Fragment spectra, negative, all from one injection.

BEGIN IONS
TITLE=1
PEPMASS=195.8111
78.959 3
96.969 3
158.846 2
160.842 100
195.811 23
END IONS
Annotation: Reads as inorganic or metal-containing ion. (p = 0.80). Retention 0.7 min. Collision energy 35.

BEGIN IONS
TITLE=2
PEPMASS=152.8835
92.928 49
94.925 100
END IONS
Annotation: Reads as inorganic or metal-containing ion. This scan alone may not settle the call. (p = 0.74). Retention 0.7 min. Collision energy 35.

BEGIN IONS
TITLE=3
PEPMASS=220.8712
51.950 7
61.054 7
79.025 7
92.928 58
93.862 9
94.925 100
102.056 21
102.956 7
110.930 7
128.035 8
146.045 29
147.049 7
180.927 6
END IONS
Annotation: Not annotated. Retention 0.7 min. Collision energy 35.

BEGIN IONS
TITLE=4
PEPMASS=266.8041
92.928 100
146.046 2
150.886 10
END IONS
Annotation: Reads as inorganic or metal-containing ion. (p = 0.80). Retention 0.7 min. Collision energy 35.

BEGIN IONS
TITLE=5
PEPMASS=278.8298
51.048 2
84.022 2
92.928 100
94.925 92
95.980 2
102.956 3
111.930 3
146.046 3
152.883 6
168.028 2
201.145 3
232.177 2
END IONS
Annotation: Reads as inorganic or metal-containing ion. (p = 0.80). Retention 0.7 min. Collision energy 35.

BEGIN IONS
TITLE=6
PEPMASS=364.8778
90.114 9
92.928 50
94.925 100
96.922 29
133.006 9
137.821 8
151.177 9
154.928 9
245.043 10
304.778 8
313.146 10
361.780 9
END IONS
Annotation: Reads as inorganic or metal-containing ion. (p = 0.80). Retention 0.7 min. Collision energy 35.

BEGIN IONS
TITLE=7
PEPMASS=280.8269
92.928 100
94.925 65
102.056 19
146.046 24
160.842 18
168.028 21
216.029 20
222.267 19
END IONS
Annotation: Not annotated. Retention 0.7 min. Collision energy 35.

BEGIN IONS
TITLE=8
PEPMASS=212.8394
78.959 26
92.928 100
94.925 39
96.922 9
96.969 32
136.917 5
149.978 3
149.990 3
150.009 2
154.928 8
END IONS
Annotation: Reads as inorganic or metal-containing ion. (p = 0.80). Retention 0.7 min. Collision energy 35.

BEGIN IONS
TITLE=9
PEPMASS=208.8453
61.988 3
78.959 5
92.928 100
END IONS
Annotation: Reads as inorganic or metal-containing ion. (p = 0.80). Retention 0.7 min. Collision energy 35.

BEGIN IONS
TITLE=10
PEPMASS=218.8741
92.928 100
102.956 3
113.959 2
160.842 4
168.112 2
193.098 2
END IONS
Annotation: Reads as inorganic or metal-containing ion. This scan alone may not settle the call. (p = 0.78). Retention 0.7 min. Collision energy 35.

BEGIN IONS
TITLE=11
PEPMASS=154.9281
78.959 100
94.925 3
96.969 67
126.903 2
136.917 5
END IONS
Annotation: Reads as inorganic or metal-containing ion. (p = 0.80). Retention 0.7 min. Collision energy 35.

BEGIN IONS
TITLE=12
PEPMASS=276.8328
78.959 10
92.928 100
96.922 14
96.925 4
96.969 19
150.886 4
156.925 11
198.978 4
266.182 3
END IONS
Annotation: Reads as inorganic or metal-containing ion. (p = 0.80). Retention 0.7 min. Collision energy 35.

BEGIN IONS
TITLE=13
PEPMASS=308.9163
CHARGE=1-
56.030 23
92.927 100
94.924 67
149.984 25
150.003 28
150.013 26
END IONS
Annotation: Reads as inorganic or metal-containing ion. (p = 0.80) The spectrum may be mixed. Retention 0.7 min. Collision energy 35.

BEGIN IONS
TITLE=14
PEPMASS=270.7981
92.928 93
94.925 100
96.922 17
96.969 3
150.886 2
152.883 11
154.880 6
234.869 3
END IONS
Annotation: Reads as inorganic or metal-containing ion. (p = 0.80). Retention 0.7 min. Collision energy 35.

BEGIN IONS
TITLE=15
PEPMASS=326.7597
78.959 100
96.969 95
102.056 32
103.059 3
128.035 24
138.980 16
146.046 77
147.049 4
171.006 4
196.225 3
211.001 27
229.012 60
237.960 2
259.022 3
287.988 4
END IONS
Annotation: Reads as inorganic or metal-containing ion. This scan alone may not settle the call. (p = 0.78). Retention 0.7 min. Collision energy 35.

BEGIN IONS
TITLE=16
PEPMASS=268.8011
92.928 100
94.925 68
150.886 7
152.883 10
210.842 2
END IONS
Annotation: Reads as inorganic or metal-containing ion. (p = 0.80). Retention 0.7 min. Collision energy 35.

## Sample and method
Species: Vibrio cholerae
Instrument: Thermo Fusion Orbitrap
Run details: material: bacterial cells; method: rp neg; strain: N16961 background; sample source: Bacterial origin; factor: mutanat
Title: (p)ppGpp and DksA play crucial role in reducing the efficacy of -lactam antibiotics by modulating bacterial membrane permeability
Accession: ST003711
